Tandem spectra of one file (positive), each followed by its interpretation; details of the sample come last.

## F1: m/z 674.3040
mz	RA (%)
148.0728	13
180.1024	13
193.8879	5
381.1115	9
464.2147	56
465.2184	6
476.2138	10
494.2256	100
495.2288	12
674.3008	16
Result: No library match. Tentative formulas, best first: C31H48NO15+ 0.19. Retention 4.4 min.

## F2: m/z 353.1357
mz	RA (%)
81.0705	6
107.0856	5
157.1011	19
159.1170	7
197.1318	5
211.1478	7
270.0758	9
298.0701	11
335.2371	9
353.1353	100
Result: Ion formula probably C19H22NaO5+. Retention 4.6 min.
Candidates for C19H22O5 [M+Na]+, with the chance of each: Gibberellin A4&A7, C=C1CC23CC1CCC2C12C=CC(O)C(C)(C(=O)O1)C2C3C(=O)O: 0.11 | not listed: 0.89
Fragment ions: 81.0705 C6H9+ | 107.0856 C8H11+ | 157.1011 C12H13+ | 159.1170 C12H15+ | 197.1318 C15H17+ | 211.1478 C16H19+ | 353.1353 C19H22NaO5+ (precursor)

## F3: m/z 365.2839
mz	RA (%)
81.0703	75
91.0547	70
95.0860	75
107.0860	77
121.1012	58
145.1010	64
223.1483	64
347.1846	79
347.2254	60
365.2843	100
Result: Ion formula probably C26H37O+. Another ion of the same compound would help confirm this. Retention 3.9 min.
Fragment ions: 81.0703 C6H9+ | 91.0547 C7H7+ | 95.0860 C7H11+ | 107.0860 C8H11+ | 121.1012 C9H13+ | 145.1010 C11H13+ | 223.1483 C17H19+ | 365.2843 C26H37O+ (precursor)

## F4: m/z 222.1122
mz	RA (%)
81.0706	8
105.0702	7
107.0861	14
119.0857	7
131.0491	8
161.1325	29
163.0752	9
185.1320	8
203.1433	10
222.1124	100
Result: Ion formula probably C12H16NO3+. This spectrum alone may not be enough to confirm it. Retention 5.0 min.
Fragment ions: 81.0706 C6H9+ | 105.0702 C8H9+ | 107.0861 C8H11+ | 119.0857 C9H11+ | 131.0491 C9H7O+ loss of C3H9NO2 | 163.0752 C10H11O2+ loss of C2H5NO | 222.1124 C12H16NO3+ (precursor)

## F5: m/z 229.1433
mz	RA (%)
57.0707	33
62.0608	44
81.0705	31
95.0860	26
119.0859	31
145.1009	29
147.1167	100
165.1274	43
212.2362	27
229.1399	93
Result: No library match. Formula: undetermined. Precursor loses CH2O2 + H2O to 165.1274. Low-mass fragments fit 165.1274 C11H17O+, 95.0860 C7H11+, 81.0705 C6H9+. Retention 5.0 min.

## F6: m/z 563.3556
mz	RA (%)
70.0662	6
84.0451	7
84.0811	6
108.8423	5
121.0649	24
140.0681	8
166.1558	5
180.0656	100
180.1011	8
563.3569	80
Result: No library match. Formula: undetermined. Low-mass fragments fit 121.0649 C8H9O+, 84.0811 C5H10N+, 84.0451 C4H6NO+. Retention 3.6 min.

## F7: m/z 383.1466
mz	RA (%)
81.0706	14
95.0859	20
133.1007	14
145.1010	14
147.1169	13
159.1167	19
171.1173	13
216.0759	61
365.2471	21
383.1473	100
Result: [M+Na]+ of C20H24O6; best candidate, uncertain: Triptolide, CC(C)C12OC1C1OC13C1(C)CCC4=C(COC4=O)C1CC1OC13C2O. Retention 4.8 min.
Candidates for C20H24O6 [M+Na]+, with the chance of each: Triptolide, CC(C)C12OC1C1OC13C1(C)CCC4=C(COC4=O)C1CC1OC13C2O: 0.56 | not listed: 0.44
Fragment ions: 81.0706 C6H9+ | 95.0859 C7H11+ | 133.1007 C10H13+ | 145.1010 C11H13+ | 147.1169 C11H15+ | 159.1167 C12H15+ | 171.1173 C13H15+ | 216.0759 C11H13NaO3+• | 383.1473 C20H24NaO6+ (precursor)

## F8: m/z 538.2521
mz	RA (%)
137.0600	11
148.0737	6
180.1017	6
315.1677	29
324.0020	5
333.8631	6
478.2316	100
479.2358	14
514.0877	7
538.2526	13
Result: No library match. Tentative formulas, best first: C27H37N3NaO7+ 0.12. Precursor loses C2H4O2 to 478.2316. Retention 4.0 min.

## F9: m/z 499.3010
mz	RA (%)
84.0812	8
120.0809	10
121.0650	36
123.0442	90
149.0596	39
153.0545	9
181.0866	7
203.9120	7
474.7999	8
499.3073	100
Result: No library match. Formula: undetermined. Low-mass fragments fit 153.0545 C8H9O3+, 123.0442 C7H7O2+, 121.0650 C8H9O+, 120.0809 C8H10N+, 84.0812 C5H10N+. Retention 3.5 min.

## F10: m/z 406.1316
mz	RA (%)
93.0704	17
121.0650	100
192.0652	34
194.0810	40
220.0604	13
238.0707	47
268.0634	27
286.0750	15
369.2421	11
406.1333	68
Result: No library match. Tentative formulas, best first: C20H24NO6S+ 0.81. The first would be C20H23NO6S as [M+H]+. Assuming C20H24NO6S+: main product ions: 286.0750 C12H16NO5S+, 268.0634 C12H14NO4S+, 238.0707 C11H12NO5+, 220.0604 C11H10NO4+, 194.0810 C10H12NO3+, 192.0652 C10H10NO3+, 121.0650 C8H9O+, 93.0704 C7H9+. Retention 3.9 min.

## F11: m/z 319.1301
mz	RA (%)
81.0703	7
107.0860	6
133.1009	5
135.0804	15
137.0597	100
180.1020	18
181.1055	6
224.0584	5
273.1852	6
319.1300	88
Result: Ion C19H20NaO3+, likely [M+Na]+ of C19H20O3; structure open. Another ion of the same compound would help confirm this. Retention 5.2 min.
Fragment ions: 81.0703 C6H9+ | 107.0860 C8H11+ | 133.1009 C10H13+ | 135.0804 C9H11O+ | 137.0597 C8H9O2+ | 319.1300 C19H20NaO3+ (precursor)

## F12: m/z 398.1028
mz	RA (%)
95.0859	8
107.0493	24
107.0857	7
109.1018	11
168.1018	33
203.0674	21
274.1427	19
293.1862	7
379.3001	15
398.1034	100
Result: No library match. Tentative formulas, best first: C19H19F3NO3S+ 0.35. Low-mass fragments fit 109.1018 C8H13+, 107.0857 C8H11+, 107.0493 C7H7O+, 95.0859 C7H11+. Retention 4.6 min.

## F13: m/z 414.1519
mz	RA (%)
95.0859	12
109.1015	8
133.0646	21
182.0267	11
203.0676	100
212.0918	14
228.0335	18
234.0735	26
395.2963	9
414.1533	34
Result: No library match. Formula: undetermined. Low-mass fragments fit 133.0646 C9H9O+, 109.1015 C8H13+, 95.0859 C7H11+. Retention 3.6 min.

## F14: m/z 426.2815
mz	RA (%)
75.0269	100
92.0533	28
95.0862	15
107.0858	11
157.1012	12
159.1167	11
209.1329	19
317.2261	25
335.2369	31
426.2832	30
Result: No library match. Formula: undetermined. Low-mass fragments fit 159.1167 C12H15+, 157.1012 C12H13+, 107.0858 C8H11+, 95.0862 C7H11+. Retention 4.2 min.

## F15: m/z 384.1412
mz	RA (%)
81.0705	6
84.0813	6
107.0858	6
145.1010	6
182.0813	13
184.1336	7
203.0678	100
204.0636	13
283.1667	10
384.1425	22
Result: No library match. Tentative formulas, best first: C14H27NO9P+ 0.46. Low-mass fragments fit 145.1010 C11H13+, 107.0858 C8H11+, 84.0813 C5H10N+, 81.0705 C6H9+. Retention 3.6 min.

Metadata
Organism or sample type: Rattus norvegicus
Acquired on: Q Exactive
Method: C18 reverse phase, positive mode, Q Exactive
Strain: Sprague Dawley
Extract: methanol-water methanol-water (1:1)
Treatment: prebiotic diet (GOS and polydextrose)
Latitude and longitude as deposited: 42.06 N, 87.67 W
Time: time point 2
Material: feces
Data set: ONR Primary - Stool and Plasma
Accession: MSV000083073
